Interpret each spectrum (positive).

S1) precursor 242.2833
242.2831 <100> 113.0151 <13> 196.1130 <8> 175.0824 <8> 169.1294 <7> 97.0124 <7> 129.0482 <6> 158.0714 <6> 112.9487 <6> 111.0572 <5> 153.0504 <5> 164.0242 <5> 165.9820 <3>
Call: Ion formula probably C16H36N+. Retention 381 s.

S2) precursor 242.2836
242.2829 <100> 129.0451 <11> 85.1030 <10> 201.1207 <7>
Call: Ion formula C16H36N+; adduct and structure open. Retention 382 s.

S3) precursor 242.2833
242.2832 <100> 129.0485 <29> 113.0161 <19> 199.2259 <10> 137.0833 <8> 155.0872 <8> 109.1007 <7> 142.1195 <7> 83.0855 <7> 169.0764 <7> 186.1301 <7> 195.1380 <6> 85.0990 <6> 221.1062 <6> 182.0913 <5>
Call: Ion formula probably C16H36N+. Retention 383 s.

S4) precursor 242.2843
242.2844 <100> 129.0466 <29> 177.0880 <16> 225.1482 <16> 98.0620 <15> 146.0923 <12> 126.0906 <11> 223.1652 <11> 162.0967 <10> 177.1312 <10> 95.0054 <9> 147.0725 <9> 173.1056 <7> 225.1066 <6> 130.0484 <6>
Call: No confident match or formula. Retention 385 s.

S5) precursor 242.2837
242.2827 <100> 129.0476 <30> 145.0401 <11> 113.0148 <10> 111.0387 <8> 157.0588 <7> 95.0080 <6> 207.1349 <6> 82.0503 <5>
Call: Ion formula C16H36N+; adduct and structure open. Retention 387 s.

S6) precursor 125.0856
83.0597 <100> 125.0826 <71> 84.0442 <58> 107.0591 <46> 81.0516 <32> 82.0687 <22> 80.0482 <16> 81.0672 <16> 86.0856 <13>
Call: Unknown. Retention 391 s.

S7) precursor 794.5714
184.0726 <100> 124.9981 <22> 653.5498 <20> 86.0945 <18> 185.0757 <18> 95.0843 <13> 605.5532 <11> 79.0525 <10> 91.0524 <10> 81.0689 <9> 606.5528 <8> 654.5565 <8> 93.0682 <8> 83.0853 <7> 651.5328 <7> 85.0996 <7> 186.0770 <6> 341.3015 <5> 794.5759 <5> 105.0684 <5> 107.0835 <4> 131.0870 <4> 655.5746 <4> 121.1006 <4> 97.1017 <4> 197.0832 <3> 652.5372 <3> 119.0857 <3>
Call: Ion formula C45H81NO8P+; adduct and structure open. This scan alone may not settle the call. (p = 0.97). Retention 392 s.
Peaks: 81.0689 = C6H9+ | 83.0853 = C6H11+ | 85.0996 = C6H13+ | 95.0843 = C7H11+ | 105.0684 = C8H9+ | 341.3015 = C21H41O3+ | 651.5328 = C43H71O4+ | 654.5565 = C39H77NO4P+

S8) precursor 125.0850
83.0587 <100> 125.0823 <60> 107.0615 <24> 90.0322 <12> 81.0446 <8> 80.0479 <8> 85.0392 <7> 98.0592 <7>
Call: Not annotated. Retention 396 s.

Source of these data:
MS platform: maXis
Study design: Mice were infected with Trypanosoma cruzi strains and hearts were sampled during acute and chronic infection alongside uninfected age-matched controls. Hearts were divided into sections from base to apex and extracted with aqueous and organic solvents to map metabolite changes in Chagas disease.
Run type: blank
Title: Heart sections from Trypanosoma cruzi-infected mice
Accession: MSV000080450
